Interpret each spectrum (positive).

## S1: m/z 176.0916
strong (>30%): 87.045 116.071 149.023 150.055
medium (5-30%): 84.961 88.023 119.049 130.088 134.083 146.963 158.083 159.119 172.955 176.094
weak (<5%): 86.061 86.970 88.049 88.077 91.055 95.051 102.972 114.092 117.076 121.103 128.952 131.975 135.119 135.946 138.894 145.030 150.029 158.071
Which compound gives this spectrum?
C7H14NO4+; most likely C7H13NO4 as [M+H]+. No structure assigned. Retention time: 4.5 min.
Peak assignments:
- m/z 87.045 C4H7O2+
- m/z 116.071 C5H10NO2+
- m/z 176.094 precursor

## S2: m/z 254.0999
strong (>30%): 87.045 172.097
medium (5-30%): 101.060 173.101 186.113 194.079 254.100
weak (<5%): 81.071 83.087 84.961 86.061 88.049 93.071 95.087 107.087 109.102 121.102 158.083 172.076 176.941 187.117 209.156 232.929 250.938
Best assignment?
Tentatively 2-[acetyl(2-acetyloxyethyl)amino]ethyl acetate, CC(=O)OCCN(CCOC(C)=O)C(C)=O (C10H17NO5, [M+Na]+). Retention time: 4.5 min.
Possible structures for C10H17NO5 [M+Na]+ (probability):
- 2-[acetyl(2-acetyloxyethyl)amino]ethyl acetate, CC(=O)OCCN(CCOC(C)=O)C(C)=O (64%)
- something else (36%)
Peak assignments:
- m/z 87.045 C4H7O2+
- m/z 101.060 C5H9O2+
- m/z 172.097 C8H14NO3+
- m/z 186.113 C9H16NO3+
- m/z 194.079 C8H13NNaO3+
- m/z 254.100 precursor

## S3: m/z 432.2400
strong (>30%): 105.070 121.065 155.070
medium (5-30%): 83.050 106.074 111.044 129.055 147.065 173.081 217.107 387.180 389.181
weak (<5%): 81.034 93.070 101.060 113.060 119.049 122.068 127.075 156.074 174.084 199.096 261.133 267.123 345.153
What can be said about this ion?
Fragments with one fitting formula: 129.055 C6H9O3+, 121.065 C8H9O+, 111.044 C6H7O2+, 105.070 C8H9+, 83.050 C5H7O+. No formula scored well. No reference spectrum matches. Retention time: 4.5 min.

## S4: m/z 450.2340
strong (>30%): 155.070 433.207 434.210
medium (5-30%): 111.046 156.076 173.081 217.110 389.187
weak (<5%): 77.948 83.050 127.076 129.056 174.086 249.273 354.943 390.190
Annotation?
Likely 1,4,7,14,17,20-hexaoxacyclohexacosane-8,13,21,26-tetrone, O=C1CCCCC(=O)OCCOCCOC(=O)CCCCC(=O)OCCOCCO1 (C20H32O10, [M+NH4]+). Class: Carboxylic acids and derivatives. Retention time: 4.5 min.
Possible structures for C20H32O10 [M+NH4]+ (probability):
- 1,4,7,14,17,20-hexaoxacyclohexacosane-8,13,21,26-tetrone, O=C1CCCCC(=O)OCCOCCOC(=O)CCCCC(=O)OCCOCCO1 (74%)
- something else (26%)
Peak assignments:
- m/z 155.070 C8H11O3+
- m/z 173.081 C8H13O4+
- m/z 217.110 C13H15NO2+•
- m/z 433.207 C20H33O10+

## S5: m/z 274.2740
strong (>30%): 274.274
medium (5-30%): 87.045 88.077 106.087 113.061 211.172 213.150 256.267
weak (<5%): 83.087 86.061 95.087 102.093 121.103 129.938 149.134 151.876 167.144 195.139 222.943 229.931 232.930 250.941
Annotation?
Ion formula C16H36NO2+; adduct and structure open. Retention time: 4.5 min.

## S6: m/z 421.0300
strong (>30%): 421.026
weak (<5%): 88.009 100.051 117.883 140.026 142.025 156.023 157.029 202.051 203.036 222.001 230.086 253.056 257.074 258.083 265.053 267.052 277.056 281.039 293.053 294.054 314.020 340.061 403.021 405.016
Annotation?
Mass differences fit H2O to 403.021. Fragments with one fitting formula: 100.051 C3H6N3O+. No formula scored well. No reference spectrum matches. Retention time: 4.5 min.

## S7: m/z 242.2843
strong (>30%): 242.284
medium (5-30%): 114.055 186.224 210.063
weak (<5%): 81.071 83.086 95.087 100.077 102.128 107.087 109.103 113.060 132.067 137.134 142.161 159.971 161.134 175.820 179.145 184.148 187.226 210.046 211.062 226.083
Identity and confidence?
Ion formula probably C16H36N+. Retention time: 4.6 min.

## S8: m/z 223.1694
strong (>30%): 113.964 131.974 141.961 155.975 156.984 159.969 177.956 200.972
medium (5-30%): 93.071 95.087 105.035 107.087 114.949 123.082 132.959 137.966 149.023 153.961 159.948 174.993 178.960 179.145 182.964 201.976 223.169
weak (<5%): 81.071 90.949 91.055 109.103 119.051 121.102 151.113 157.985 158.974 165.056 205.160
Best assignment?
Ion formula probably C14H23O2+. This scan alone may not settle the call. Some main peaks are unassigned, so the spectrum may be mixed. Retention time: 4.6 min.

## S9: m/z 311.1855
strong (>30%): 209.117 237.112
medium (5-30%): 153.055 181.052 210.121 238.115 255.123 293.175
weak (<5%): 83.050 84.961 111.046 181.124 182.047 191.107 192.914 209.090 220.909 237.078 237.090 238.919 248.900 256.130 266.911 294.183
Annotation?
C17H27O5+; most likely C17H26O5 as [M+H]+. No structure assigned. Retention time: 4.6 min.
Peak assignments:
- m/z 153.055 C8H9O3+
- m/z 209.117 C12H17O3+
- m/z 237.112 C13H17O4+
- m/z 293.175 C17H25O4+

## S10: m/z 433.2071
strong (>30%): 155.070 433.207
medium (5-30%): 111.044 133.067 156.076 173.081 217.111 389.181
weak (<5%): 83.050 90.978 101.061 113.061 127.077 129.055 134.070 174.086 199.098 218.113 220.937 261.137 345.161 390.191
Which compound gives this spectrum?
Tentatively 1,4,7,14,17,20-hexaoxacyclohexacosane-8,13,21,26-tetrone, O=C1CCCCC(=O)OCCOCCOC(=O)CCCCC(=O)OCCOCCO1 (C20H32O10, [M+H]+). Retention time: 4.6 min.
Possible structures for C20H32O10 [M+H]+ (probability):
- 1,4,7,14,17,20-hexaoxacyclohexacosane-8,13,21,26-tetrone, O=C1CCCCC(=O)OCCOCCOC(=O)CCCCC(=O)OCCOCCO1 (67%)
- something else (33%)
Peak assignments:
- m/z 83.050 C5H7O+
- m/z 111.044 C6H7O2+
- m/z 129.055 C6H9O3+
- m/z 155.070 C8H11O3+
- m/z 173.081 C8H13O4+
- m/z 389.181 C18H29O9+
- m/z 433.207 precursor

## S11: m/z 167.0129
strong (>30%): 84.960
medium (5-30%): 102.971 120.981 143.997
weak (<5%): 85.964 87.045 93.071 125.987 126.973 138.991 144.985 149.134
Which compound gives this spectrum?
Reads as inorganic or metal-containing ion. Retention time: 4.7 min.

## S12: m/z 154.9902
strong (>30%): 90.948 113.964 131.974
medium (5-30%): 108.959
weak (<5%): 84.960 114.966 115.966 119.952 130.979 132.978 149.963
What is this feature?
Reads as inorganic or metal-containing ion. Retention time: 4.7 min.

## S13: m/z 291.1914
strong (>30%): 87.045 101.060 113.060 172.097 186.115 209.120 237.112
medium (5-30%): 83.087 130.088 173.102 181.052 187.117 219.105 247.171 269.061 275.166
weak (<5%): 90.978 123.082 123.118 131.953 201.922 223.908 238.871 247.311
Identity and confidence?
Fragments with one fitting formula: 113.060 C6H9O2+, 101.060 C5H9O2+, 87.045 C4H7O2+. Ranked ion formulas (unconfirmed): C13H27N2O5+ (score 0.36, explains 45%). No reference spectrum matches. Retention time: 4.7 min.

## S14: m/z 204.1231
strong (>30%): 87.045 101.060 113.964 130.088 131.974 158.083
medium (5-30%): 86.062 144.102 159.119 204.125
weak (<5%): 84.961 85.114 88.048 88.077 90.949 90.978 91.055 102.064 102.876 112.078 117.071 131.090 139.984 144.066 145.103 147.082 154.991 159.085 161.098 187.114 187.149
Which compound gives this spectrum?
Ion formula probably C9H18NO4+. This scan alone may not settle the call. Retention time: 4.7 min.
Peak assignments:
- m/z 87.045 C4H7O2+
- m/z 101.060 C5H9O2+
- m/z 144.102 C7H14NO2+
- m/z 204.125 precursor

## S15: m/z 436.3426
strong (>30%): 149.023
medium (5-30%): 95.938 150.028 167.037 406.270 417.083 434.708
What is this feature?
Ion formula probably C26H46NO4+. Class: Benzene and substituted derivatives. This scan alone may not settle the call. Retention time: 4.7 min.
Possible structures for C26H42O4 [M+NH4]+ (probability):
- Dinonyl phthalate, CCCCCCCCCOC(=O)c1ccccc1C(=O)OCCCCCCCCC (23%)
- 2-octadecoxycarbonylbenzoic acid, CCCCCCCCCCCCCCCCCCOC(=O)c1ccccc1C(=O)O (6%)
- Octyl decyl phthalate, CCCCCCCCCCOC(=O)c1ccccc1C(=O)OCCCCCCCC (5%)
- 2-(16-methylheptadecan-7-yloxycarbonyl)benzoic acid, CCCCCCC(CCCCCCCCC(C)C)OC(=O)c1ccccc1C(=O)O (4%)
- something else (62%)
Peak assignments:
- m/z 149.023 C8H5O3+

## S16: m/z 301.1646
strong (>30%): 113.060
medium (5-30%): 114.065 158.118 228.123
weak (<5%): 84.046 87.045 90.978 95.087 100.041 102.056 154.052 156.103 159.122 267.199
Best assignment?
Ion formula probably C15H25O6+. This ion alone may not settle the call. Retention time: 4.7 min.
Peak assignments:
- m/z 113.060 C6H9O2+

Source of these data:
Source: Zea mays
MS platform: Q-Exactive
Sample: method: Q-Exactive LC-MS/MS
Project: 3D-Maize I
